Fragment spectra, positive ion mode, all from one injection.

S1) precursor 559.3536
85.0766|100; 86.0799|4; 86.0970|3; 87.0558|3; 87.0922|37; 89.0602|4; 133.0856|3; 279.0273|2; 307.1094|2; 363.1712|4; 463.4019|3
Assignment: Small ions: 87.0922 C4H11N2+, 85.0766 C4H9N2+. Formula: undetermined. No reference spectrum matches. Observed at 390 s.

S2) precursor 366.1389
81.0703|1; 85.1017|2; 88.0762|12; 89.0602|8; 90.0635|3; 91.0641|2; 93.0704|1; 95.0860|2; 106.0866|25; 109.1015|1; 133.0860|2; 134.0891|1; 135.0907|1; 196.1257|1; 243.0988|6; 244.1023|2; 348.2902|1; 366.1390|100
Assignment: Small ions: 133.0860 C6H13O3+, 106.0866 C4H12NO2+, 95.0860 C7H11+, 89.0602 C4H9O2+, 88.0762 C4H10NO+, 85.1017 C6H13+, 81.0703 C6H9+. Formula: undetermined. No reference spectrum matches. Observed at 321 s.

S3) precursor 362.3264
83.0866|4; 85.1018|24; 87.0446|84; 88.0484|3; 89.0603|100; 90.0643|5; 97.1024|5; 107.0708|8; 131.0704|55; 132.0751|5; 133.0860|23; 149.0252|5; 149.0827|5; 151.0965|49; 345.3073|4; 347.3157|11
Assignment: Ion C20H44NO4+, likely [M+NH4]+ of C20H40O4; structure open. Estimated probability 0.80. Observed at 374 s.
Peak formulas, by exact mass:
  83.0866 = C6H11+
  85.1018 = C6H13+
  87.0446 = C4H7O2+
  107.0708 = C4H11O3+
  131.0704 = C6H11O3+
  151.0965 = C6H15O4+
Candidates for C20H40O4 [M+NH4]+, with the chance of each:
  CCCCCCCCCCCCCCOCCOCCOC(C)=O (in silico) 0.12
  not listed 0.88

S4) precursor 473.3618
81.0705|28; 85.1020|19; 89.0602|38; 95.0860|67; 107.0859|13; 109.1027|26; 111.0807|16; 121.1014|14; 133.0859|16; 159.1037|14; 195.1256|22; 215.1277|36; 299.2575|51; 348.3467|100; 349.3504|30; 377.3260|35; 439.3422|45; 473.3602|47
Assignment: Ion formula C30H49O4+; adduct and structure open. Observed at 351 s.

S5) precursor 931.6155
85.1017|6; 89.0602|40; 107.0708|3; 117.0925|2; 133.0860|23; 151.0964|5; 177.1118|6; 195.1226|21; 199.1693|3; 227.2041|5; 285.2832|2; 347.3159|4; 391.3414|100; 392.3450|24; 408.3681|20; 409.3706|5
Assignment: Small ions: 133.0860 C6H13O3+, 89.0602 C4H9O2+, 85.1017 C6H13+. Formula: undetermined. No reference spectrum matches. Observed at 361 s.

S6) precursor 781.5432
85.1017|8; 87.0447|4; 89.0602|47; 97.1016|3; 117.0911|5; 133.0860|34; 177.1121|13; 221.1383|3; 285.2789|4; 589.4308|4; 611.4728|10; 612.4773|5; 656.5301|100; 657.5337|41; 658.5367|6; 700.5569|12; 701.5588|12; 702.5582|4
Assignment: Small ions: 133.0860 C6H13O3+, 117.0911 C6H13O2+, 89.0602 C4H9O2+, 85.1017 C6H13+. Formula: undetermined. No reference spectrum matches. Observed at 368 s.

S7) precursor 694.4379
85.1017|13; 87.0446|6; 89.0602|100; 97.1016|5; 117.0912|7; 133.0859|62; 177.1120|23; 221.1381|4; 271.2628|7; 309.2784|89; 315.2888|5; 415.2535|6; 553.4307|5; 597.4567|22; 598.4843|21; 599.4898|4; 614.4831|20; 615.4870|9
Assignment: Neutral losses: SO3 to 614.4831. Small ions: 133.0859 C6H13O3+, 117.0912 C6H13O2+, 97.1016 C7H13+, 89.0602 C4H9O2+, 87.0446 C4H7O2+, 85.1017 C6H13+. Formula: undetermined. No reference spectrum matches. Observed at 350 s.

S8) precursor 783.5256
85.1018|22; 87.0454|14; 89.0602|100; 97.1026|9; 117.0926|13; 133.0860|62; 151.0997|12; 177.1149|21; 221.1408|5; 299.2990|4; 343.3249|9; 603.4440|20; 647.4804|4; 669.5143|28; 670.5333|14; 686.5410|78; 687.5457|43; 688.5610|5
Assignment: Small ions: 133.0860 C6H13O3+, 89.0602 C4H9O2+, 85.1018 C6H13+. Formula: undetermined. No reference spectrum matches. Observed at 387 s.

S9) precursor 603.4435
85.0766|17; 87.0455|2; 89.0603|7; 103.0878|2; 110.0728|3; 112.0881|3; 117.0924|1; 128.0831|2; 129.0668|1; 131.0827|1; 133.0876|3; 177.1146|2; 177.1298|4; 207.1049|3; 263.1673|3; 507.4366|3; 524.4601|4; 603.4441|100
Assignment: Ion formula C31H64NaO9+; adduct and structure open. Another ion of the same compound would help confirm this. Observed at 387 s.

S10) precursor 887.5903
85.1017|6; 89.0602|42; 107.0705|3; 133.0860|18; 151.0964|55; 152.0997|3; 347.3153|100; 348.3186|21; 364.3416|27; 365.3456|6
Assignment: Small ions: 133.0860 C6H13O3+, 89.0602 C4H9O2+, 85.1017 C6H13+. Formula: undetermined. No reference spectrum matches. Observed at 358 s.

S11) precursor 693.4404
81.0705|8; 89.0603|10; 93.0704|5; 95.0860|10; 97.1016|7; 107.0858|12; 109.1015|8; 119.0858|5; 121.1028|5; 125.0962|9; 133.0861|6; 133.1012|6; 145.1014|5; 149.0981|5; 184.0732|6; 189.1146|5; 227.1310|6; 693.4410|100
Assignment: Small ions: 145.1014 C11H13+, 133.1012 C10H13+, 133.0861 C6H13O3+, 125.0962 C8H13O+, 119.0858 C9H11+, 109.1015 C8H13+, 107.0858 C8H11+, 97.1016 C7H13+, 95.0860 C7H11+, 93.0704 C7H9+, 89.0603 C4H9O2+, 81.0705 C6H9+. Formula: undetermined. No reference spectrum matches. Observed at 314 s.

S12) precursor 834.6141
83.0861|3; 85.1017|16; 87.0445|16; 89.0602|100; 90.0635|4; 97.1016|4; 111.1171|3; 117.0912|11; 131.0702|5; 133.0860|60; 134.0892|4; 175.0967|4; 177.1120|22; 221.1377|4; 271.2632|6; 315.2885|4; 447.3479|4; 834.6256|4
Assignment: Tentatively CCCCCCCCCCCCCOCCOCCOCCOCCOCCOCCOCCOCCOCCOCCOCCOCCOCCOCCO or a related isomer (C41H84O15, [M+NH4]+). Class: Organooxygen compounds. Estimated probability 0.51. Observed at 338 s.
Peak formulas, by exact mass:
  85.1017 = C6H13+
  87.0445 = C4H7O2+
  89.0602 = C4H9O2+
  97.1016 = C7H13+
  117.0912 = C6H13O2+
  131.0702 = C6H11O3+
  133.0860 = C6H13O3+
  177.1120 = C8H17O4+
  271.2632 = C17H35O2+
  834.6256 = C41H88NO15+ precursor
Candidates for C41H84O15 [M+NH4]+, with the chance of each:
  CCCCCCCCCCCCCOCCOCCOCCOCCOCCOCCOCCOCCOCCOCCOCCOCCOCCOCCO 0.37
  CC(C)CCCCCCCCCCOCCOCCOCCOCCOCCOCCOCCOCCOCCOCCOCCOCCOCCOCCO 0.05
  not listed 0.58

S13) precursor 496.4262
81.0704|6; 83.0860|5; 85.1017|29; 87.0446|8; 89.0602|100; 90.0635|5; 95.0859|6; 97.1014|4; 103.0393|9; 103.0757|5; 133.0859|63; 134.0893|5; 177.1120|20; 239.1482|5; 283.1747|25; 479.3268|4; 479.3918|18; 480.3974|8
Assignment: Small ions: 133.0859 C6H13O3+, 103.0757 C5H11O2+, 103.0393 C4H7O3+, 95.0859 C7H11+, 89.0602 C4H9O2+, 87.0446 C4H7O2+, 85.1017 C6H13+, 81.0704 C6H9+. Formula: undetermined. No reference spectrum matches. Observed at 339 s.

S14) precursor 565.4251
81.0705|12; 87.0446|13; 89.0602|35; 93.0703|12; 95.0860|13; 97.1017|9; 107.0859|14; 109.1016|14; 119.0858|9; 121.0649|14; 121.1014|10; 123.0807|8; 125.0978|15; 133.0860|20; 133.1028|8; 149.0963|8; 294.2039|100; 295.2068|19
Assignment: Small ions: 149.0963 C10H13O+, 133.0860 C6H13O3+, 123.0807 C8H11O+, 121.1014 C9H13+, 121.0649 C8H9O+, 119.0858 C9H11+, 109.1016 C8H13+, 107.0859 C8H11+, 97.1017 C7H13+, 95.0860 C7H11+, 93.0703 C7H9+, 89.0602 C4H9O2+, 87.0446 C4H7O2+, 81.0705 C6H9+. Formula: undetermined. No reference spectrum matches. Observed at 313 s.

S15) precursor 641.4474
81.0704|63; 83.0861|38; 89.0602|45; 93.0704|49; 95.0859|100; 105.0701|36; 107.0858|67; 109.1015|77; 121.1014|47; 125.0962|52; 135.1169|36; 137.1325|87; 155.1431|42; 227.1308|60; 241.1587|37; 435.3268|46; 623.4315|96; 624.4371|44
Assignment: Tentatively CCCCCCCCCCCC(=O)OCCOCCOCCOCCOCCOCCOCCOCCOCCOCCO or a related isomer (C32H64O12, [M+H]+). This scan alone may not settle the call. Estimated probability 0.57. Observed at 313 s.
Peak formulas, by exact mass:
  81.0704 = C6H9+
  83.0861 = C6H11+
  89.0602 = C4H9O2+
  93.0704 = C7H9+
  95.0859 = C7H11+
  105.0701 = C8H9+
  107.0858 = C8H11+
  109.1015 = C8H13+
  121.1014 = C9H13+
  125.0962 = C8H13O+
  135.1169 = C10H15+
  137.1325 = C10H17+
  155.1431 = C10H19O+
  241.1587 = C17H21O+
Candidates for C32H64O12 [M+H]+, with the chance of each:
  CCCCCCCCCCCC(=O)OCCOCCOCCOCCOCCOCCOCCOCCOCCOCCO 0.57
  not listed 0.43

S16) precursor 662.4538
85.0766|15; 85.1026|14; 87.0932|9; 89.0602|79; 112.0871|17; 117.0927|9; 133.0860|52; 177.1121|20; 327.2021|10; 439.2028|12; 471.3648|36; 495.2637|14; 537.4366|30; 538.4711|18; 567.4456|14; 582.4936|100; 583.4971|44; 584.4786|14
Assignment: Small ions: 133.0860 C6H13O3+, 112.0871 C5H10N3+, 89.0602 C4H9O2+, 85.0766 C4H9N2+. Formula: undetermined. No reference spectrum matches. Observed at 382 s.

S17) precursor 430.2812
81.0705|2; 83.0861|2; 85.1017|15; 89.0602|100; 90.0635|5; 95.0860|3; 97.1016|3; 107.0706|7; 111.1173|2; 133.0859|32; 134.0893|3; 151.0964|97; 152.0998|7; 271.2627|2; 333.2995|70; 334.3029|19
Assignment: [M+NH4]+ of C19H40O7S; probably 2-[2-(2-tridecoxyethoxy)ethoxy]ethyl hydrogen sulfate, CCCCCCCCCCCCCOCCOCCOCCOS(=O)(=O)O or a near isomer. Class: Organic sulfuric acids and derivatives. Estimated probability 0.72. Observed at 338 s.
Peak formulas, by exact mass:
  85.1017 = C6H13+
  89.0602 = C4H9O2+
  107.0706 = C4H11O3+
  133.0859 = C6H13O3+
  151.0964 = C6H15O4+
  333.2995 = C19H41O4+ (loss of H3NO3S)
Candidates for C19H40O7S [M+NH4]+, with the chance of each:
  2-[2-(2-tridecoxyethoxy)ethoxy]ethyl hydrogen sulfate, CCCCCCCCCCCCCOCCOCCOCCOS(=O)(=O)O 0.72
  not listed 0.28

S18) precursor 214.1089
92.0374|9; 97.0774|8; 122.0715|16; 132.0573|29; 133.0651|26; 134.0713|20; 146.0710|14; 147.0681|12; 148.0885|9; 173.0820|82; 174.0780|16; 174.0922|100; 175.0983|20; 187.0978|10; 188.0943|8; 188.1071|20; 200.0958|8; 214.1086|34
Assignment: Tentative composition C11H12N5+. The call may need more than this one scan. Observed at 428 s.

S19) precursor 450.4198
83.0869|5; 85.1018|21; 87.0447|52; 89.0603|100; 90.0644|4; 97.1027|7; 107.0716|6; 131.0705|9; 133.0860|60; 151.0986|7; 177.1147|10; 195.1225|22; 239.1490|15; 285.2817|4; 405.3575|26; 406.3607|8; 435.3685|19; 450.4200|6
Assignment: Small ions: 133.0860 C6H13O3+, 131.0705 C6H11O3+, 89.0603 C4H9O2+, 87.0447 C4H7O2+, 85.1018 C6H13+. Formula: undetermined. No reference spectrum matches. Observed at 379 s.

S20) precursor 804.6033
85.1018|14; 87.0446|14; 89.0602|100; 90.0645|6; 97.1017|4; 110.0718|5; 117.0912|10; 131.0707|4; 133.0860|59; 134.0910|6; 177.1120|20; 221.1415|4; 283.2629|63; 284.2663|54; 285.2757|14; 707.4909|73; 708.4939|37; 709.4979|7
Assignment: Tentative composition C40H86NO14+. Estimated probability 0.72. Observed at 347 s.
Peak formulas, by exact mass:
  85.1018 = C6H13+
  87.0446 = C4H7O2+
  89.0602 = C4H9O2+
  97.1017 = C7H13+
  117.0912 = C6H13O2+
  133.0860 = C6H13O3+
  177.1120 = C8H17O4+
  283.2629 = C18H35O2+
Candidates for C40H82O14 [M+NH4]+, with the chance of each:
  CCCCCCCCCCCCCCOCCOCCOCCOCCOCCOCCOCCOCCOCCOCCOCCOCCOCCO 0.30
  not listed 0.70

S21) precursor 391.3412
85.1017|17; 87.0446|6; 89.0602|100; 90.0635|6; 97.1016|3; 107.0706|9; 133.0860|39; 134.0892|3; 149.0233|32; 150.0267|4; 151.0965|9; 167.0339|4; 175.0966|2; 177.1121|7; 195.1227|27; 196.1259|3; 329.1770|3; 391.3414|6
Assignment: Tentatively 2-[2-[2-(2-tetradecoxyethoxy)ethoxy]ethoxy]ethanol, CCCCCCCCCCCCCCOCCOCCOCCOCCO or a related isomer (C22H46O5, [M+H]+). Class: Organooxygen compounds. Estimated probability 0.70. Observed at 348 s.
Peak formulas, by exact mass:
  85.1017 = C6H13+
  87.0446 = C4H7O2+
  107.0706 = C4H11O3+
  151.0965 = C6H15O4+
  195.1227 = C8H19O5+
  391.3414 = C22H47O5+ precursor
Candidates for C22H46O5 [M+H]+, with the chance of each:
  2-[2-[2-(2-tetradecoxyethoxy)ethoxy]ethoxy]ethanol, CCCCCCCCCCCCCCOCCOCCOCCOCCO 0.70
  not listed 0.30

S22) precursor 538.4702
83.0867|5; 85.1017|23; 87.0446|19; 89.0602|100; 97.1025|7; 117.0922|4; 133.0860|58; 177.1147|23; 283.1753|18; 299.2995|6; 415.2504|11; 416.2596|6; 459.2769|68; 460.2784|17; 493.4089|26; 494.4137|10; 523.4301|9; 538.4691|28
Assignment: Tentative composition C29H64NO7+. The call may need more than this one scan. Estimated probability 0.55. Observed at 382 s.
Peak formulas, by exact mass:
  85.1017 = C6H13+
  87.0446 = C4H7O2+
  283.1753 = C12H27O7+
  493.4089 = C27H57O7+ (loss of C2H7N)
  538.4691 = C29H64NO7+ precursor

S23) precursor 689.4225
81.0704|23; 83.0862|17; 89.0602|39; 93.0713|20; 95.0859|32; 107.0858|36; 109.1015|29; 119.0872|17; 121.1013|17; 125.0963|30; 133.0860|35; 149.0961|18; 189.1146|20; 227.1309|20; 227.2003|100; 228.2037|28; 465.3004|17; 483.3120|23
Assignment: Small ions: 149.0961 C10H13O+, 133.0860 C6H13O3+, 125.0963 C8H13O+, 121.1013 C9H13+, 109.1015 C8H13+, 107.0858 C8H11+, 95.0859 C7H11+, 89.0602 C4H9O2+, 83.0862 C6H11+, 81.0704 C6H9+. Formula: undetermined. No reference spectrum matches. Observed at 314 s.

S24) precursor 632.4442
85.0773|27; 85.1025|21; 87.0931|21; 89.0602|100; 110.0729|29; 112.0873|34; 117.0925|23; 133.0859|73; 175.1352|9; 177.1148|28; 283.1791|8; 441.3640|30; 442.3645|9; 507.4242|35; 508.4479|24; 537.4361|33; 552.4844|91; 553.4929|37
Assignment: Small ions: 133.0859 C6H13O3+, 112.0873 C5H10N3+, 89.0602 C4H9O2+. Formula: undetermined. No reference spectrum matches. Observed at 399 s.

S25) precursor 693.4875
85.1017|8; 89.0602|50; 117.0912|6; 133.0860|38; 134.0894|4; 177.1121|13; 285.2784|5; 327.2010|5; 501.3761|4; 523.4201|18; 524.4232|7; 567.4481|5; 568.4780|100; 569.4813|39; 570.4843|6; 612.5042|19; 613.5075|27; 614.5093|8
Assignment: Small ions: 133.0860 C6H13O3+, 117.0912 C6H13O2+, 89.0602 C4H9O2+, 85.1017 C6H13+. Formula: undetermined. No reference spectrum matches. Observed at 364 s.

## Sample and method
Species: Homo sapiens
Mass spectrometer: Q Exactive
Preparation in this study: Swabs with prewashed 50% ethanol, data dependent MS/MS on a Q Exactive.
Extract: 50% ethanol swab
Material: skin or object surface swab
Dataset: MS Group 4 Person 4.1 through 4.4
